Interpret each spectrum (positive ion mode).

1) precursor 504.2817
Strong [33-100%]:
214.1802 [C12H24NO2+] 244.1544 [C12H22NO4+]
Medium [8-33%]:
342.2276 [C18H32NO5+] 376.2332 [C18H34NO7+]
Weak [0-8%]:
226.1440 [C12H20NO3+] 504.2803 [C24H42NO10+ (precursor)] 406.2086 [C18H32NO9+ (C6H10O lost)] 86.0606 99.0808 129.0547 116.1071 147.0650 127.0392 324.2169 111.0449 196.1702
Tentative composition C24H42NO10+. Confidence 0.75. Observed at 5.4 min.

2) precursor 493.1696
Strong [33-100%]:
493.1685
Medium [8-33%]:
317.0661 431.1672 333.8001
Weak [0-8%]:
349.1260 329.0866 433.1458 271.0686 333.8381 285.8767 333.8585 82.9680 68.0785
Tentative composition C22H30NaO11+. This scan alone may not settle the call. Observed at 5.4 min.

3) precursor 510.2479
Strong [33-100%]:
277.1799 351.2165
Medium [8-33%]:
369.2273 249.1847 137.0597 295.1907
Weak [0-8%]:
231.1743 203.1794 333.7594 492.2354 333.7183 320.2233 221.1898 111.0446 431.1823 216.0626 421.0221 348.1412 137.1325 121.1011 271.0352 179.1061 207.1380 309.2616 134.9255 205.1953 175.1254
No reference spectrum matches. Ranked ion formulas (unconfirmed): C29H36NO7+ 0.88. The first would be C29H35NO7 as [M+H]+. Under C29H36NO7+: peaks explained: 351.2165 C20H31O5+, 295.1907 C17H27O4+, 277.1799 C17H25O3+, 249.1847 C16H25O2+, 231.1743 C16H23O+, 137.0597 C8H9O2+. Observed at 5.4 min.

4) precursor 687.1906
Strong [33-100%]:
687.1901 [C31H36NaO16+ (precursor)] 385.1476 [C16H26NaO9+]
Medium [8-33%]:
333.8118
Weak [0-8%]:
333.7759 375.2526 668.6251 420.7292 524.3047 82.9269 656.9453
Tentative composition C31H36NaO16+. Confidence 0.51. Observed at 5.5 min.

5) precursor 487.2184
Strong [33-100%]:
239.1642 [C14H23O3+] 99.0446 [C5H7O2+]
Medium [8-33%]:
189.1276 [C13H17O+]
Weak [0-8%]:
221.1538 [C14H21O2+] 127.0393 85.0290 147.0808 145.0494 149.0958 109.0290
Tentative composition C23H35O11+. This ion alone may not settle the call. Confidence 0.56. Observed at 5.5 min.

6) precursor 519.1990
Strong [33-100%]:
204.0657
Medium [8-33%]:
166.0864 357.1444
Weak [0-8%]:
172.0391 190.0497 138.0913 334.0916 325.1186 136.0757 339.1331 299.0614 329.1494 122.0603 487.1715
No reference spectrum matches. Ranked ion formulas (unconfirmed): C25H31N2O10+ 0.09. Observed at 5.5 min.

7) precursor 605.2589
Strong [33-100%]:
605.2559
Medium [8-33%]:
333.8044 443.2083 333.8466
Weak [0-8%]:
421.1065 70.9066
Tentative composition C29H42NaO12+. This scan alone may not settle the call. Observed at 5.6 min.

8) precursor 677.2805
Strong [33-100%]:
677.2770 [C32H46NaO14+ (precursor)]
Medium [8-33%]:
515.2257 [C26H36NaO9+] 333.8163
Weak [0-8%]:
261.1098 [C13H18NaO4+] 670.3434 665.8646 137.9362 333.8999 268.7516 207.9123 148.9581 99.0863
Tentative composition C32H46NaO14+. This scan alone may not settle the call. Confidence 0.70. Observed at 5.6 min.

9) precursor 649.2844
Strong [33-100%]:
649.2832 [C31H46NaO13+ (precursor)]
Medium [8-33%]:
287.0547 [C15H11O6+] 234.0871 [C11H15NaO4+•] 365.1213 [C16H22NaO8+]
Weak [0-8%]:
333.8571 437.1774 [C20H30NaO9+] 257.1145 [C14H18NaO3+] 185.0425 [C6H10NaO5+] 451.7086 409.1516 [C20H25O9+] 235.0940 [C11H16NaO4+] 333.9139 271.1579 129.0543 [C6H9O3+] 69.0342 [C4H5O+] 351.0896 [C11H20NaO11+] 496.4202 85.0290 [C4H5O2+] 95.0493 [C6H7O+] 168.9662 69.9867
Ion C31H46NaO13+, likely [M+Na]+ of C31H46O13; structure open. This scan alone may not settle the call. Confidence 0.78. Observed at 5.7 min.

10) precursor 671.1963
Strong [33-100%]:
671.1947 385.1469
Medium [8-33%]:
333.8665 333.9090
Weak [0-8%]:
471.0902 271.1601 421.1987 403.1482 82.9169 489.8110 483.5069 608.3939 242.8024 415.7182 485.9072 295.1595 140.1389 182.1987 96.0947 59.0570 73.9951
Ion formula C31H36NaO15+; adduct and structure open. This ion alone may not settle the call. Observed at 5.7 min.

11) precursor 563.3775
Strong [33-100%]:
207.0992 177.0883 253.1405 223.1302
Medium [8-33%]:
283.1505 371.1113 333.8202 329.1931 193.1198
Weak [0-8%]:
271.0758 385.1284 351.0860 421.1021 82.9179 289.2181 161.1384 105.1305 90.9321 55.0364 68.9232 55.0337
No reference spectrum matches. Ranked ion formulas (unconfirmed): C27H56NaO10+ 0.25. Observed at 5.7 min.

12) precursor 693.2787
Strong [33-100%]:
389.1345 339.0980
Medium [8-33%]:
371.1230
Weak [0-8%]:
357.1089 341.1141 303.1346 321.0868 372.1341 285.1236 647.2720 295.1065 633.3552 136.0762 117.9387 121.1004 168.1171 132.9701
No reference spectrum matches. Ranked ion formulas (unconfirmed): C38H42N2NaO9+ 0.47. Observed at 5.9 min.

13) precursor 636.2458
Strong [33-100%]:
311.1282 [C19H19O4+]
Medium [8-33%]:
279.1019 [C18H15O3+] 247.0759 [C17H11O2+] 85.0291 [C4H5O2+] 333.9485
Weak [0-8%]:
121.0650 [C8H9O+] 187.0759 [C12H11O2+] 296.1049 474.1898 [C28H28NO6+] 97.0288 [C5H5O2+] 127.0392 251.1080 164.0713 271.1687 393.2852 577.4929 398.9539 408.2621 253.9076 113.1408 117.1259 102.8821 64.0651
Tentative composition C34H38NO11+. This ion alone may not settle the call. Confidence 0.61. Observed at 5.9 min.

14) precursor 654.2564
Strong [33-100%]:
137.0599 [C8H9O2+] 492.2025 [C28H30NO7+] 175.0755 [C11H11O2+]
Medium [8-33%]:
205.0861 [C12H13O3+] 311.1280 [C19H19O4+] 187.0754 [C12H11O2+] 121.0650 [C8H9O+]
Weak [0-8%]:
340.1551 [C20H22NO4+] 163.0753 [C10H11O2+] 279.1030 [C18H15O3+] 164.0710 [C9H10NO2+] 259.0966 [C15H15O4+] 201.0553 [C12H9O3+] 355.1166 [C20H19O6+] 474.1927 [C28H28NO6+] 81.0341 161.0600 368.1487 299.1270 247.0754 314.1404 143.0495 85.0290 338.1394 177.0549 386.1598 203.0701 462.1915 309.1133 654.2631 325.1070 329.1396 153.0548 177.0913 337.1067 270.0888
Tentative composition C34H40NO12+. Confidence 0.75. Observed at 6.1 min.

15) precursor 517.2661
Strong [33-100%]:
269.2112 [C16H29O3+] 251.2007 [C16H27O2+]
Medium [8-33%]:
195.1382 [C12H19O2+]
Weak [0-8%]:
421.3893 334.0232 333.9889 469.1656 363.8225 251.8980 87.0112 110.1494 53.9042
Tentative composition C25H41O11+. This ion alone may not settle the call. Confidence 0.71. Observed at 6.5 min.

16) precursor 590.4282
Strong [33-100%]:
89.0603 133.0861 291.2323 [C19H31O2+] 177.1124
Medium [8-33%]:
71.0863 [C5H11+] 247.2062 [C17H27O+] 165.0914 [C10H13O2+] 334.0235 573.3962 87.0448 [C4H7O2+] 85.1018 [C6H13+] 209.1170 [C12H17O3+] 121.0652 [C8H9O+] 590.4301 [C31H60NO9+ (precursor)] 447.2599 [C22H39O9+] 335.2581 175.0971 [C8H15O4+] 421.4240
Weak [0-8%]:
105.1065 320.7837 132.8524 529.9539 311.0023 394.0706 105.0654 230.0099 216.8778 100.8966 89.9958 57.0707 [C4H9+] 63.9929
[M+NH4]+ of C31H56O9; a weak lead is CCCCCCCCCc1ccc(OCCOCCOCCOCCOCCOCCOCCOCCO)cc1 or something close to it. Likely class: Phenol ethers. Confidence 0.52. Observed at 6.8 min.
Possible structures for C31H56O9 [M+NH4]+ (probability): CCCCCCCCCc1ccc(OCCOCCOCCOCCOCCOCCOCCOCCO)cc1 0.42 | CCCCCCC(C)(C)c1ccc(OCCOCCOCCOCCOCCOCCOCCOCCO)cc1 0.07 | CCC(C)CCC(CC)c1ccc(OCCOCCOCCOCCOCCOCCOCCOCCO)cc1 0.03 | none of these 0.48

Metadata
Organism: Hibiscus sabdariffa
Mass spectrometer: Orbitrap Fusion
Study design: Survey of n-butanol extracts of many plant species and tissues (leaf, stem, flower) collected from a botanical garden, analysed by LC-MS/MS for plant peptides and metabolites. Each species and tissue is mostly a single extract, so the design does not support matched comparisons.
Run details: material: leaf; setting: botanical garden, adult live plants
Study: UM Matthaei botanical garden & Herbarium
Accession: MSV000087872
